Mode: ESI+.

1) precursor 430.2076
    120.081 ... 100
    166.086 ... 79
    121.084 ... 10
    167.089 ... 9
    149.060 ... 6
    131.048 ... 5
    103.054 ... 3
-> Fragments with one fitting formula: 120.081 C8H10N+. No formula scored well. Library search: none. Elutes at 0.5 min.

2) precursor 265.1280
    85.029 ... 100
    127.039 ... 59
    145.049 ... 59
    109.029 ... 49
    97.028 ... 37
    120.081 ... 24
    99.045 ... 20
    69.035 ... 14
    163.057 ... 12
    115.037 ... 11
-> Fragments with one fitting formula: 120.081 C8H10N+, 99.045 C5H7O2+, 85.029 C4H5O2+. No formula scored well. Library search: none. Elutes at 0.5 min.

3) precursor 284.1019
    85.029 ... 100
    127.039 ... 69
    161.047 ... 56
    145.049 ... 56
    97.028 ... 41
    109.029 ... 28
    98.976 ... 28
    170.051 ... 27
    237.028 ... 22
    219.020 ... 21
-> Fragments with one fitting formula: 127.039 C6H7O3+, 85.029 C4H5O2+. No formula scored well. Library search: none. Elutes at 0.5 min.

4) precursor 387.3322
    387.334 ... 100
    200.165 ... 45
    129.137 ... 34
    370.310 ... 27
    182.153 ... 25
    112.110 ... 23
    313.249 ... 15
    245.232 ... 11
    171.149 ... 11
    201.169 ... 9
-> Fragments with one fitting formula: 171.149 C9H19N2O+. No formula scored well. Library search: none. Elutes at 1.3 min.

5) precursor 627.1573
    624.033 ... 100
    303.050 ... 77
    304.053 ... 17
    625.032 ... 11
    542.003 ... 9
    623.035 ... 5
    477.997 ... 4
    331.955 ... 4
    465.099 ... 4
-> The ion is C27H31O17+. Some main peaks are unassigned, so the spectrum may be mixed. Elutes at 3.0 min.

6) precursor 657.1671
    333.060 ... 100 = C16H13O8+
    334.063 ... 18
    495.113 ... 13 = C22H23O13+
    496.115 ... 3
    335.064 ... 2
    318.037 ... 2
-> Tentatively COc1c(OC2OC(CO)C(O)C(O)C2O)cc2oc(-c3ccc(O)c(O)c3)c(OC3OC(CO)C(O)C(O)C3O)c(=O)c2c1O or a related isomer (C28H32O18, [M+H]+). Class: Flavonoids. Confidence 0.53. Elutes at 3.5 min.

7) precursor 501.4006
    501.401 ... 100 = C26H53N4O5+ precursor
    172.132 ... 44 = C9H18NO2+
    200.164 ... 24 = C11H22NO2+
    154.122 ... 19 = C9H16NO+
    483.389 ... 17 = C26H51N4O4+ (H2O lost)
    243.208 ... 10
    182.155 ... 9
    499.387 ... 9
    173.137 ... 8
    387.332 ... 8 = C20H43N4O3+
-> Best ion formula, uncertain: C26H53N4O5+. Confidence 0.57. Elutes at 3.5 min.

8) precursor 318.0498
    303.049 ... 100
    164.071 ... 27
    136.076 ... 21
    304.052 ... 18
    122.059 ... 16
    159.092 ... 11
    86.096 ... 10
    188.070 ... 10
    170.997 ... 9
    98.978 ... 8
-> Fragments with one fitting formula: 136.076 C8H10NO+, 86.096 C5H12N+. No formula scored well. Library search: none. Elutes at 3.6 min.

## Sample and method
Source given for the study: food metagenome
Acquired on: maXis
Study design: A broad survey of food and beverage samples (plant, animal, fungal, complex foods and drinks) profiled by untargeted LC-MS/MS after a standard ethanol extraction. The design is a reference catalogue of many food types rather than a controlled intervention.
Sample: material: Grain_mixtures_zoo_foods_corn_base; method: C18 reverse phase UHPLC, ESI positive, Bruker maXis impact HD; setting: solid material, frozen; food category: food_source_plant; extract: ethanol-water (19:1)
Data set: GFOP - Food - Beverage - Data set 1
